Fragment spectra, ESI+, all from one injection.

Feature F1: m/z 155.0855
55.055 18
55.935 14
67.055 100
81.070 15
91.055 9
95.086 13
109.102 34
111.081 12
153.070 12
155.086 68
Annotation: Best ion formula, uncertain: C12H11+. Elutes at 4.0 min.
Assigned peaks: 55.055: C4H7+ (C8H4 lost); 67.055: C5H7+ (C7H4 lost); 91.055: C7H7+ (C5H4 lost); 155.086: precursor

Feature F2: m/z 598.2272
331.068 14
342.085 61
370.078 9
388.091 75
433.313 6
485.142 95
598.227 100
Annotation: C30H33N5NaO7+; most likely C30H33N5O7 as [M+Na]+. No structure assigned. This ion alone may not settle the call. Elutes at 4.5 min.
Assigned peaks: 331.068: C14H11N4O6+; 342.085: C18H13N3NaO3+; 388.091: C19H15N3NaO5+; 598.227: precursor

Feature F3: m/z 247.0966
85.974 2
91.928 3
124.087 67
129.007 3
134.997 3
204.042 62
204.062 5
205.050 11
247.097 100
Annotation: Losses from the precursor: C3H6 to 205.050. By mass alone: 124.087 C6H10N3+. Elutes at 4.4 min.

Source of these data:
The study covers: Botrytis cinerea, Bacillus subtilis
Acquired on: Q Exactive HF
Sample: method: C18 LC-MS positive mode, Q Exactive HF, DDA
Title: Botrytis-Bacillus - Interaction
Tags: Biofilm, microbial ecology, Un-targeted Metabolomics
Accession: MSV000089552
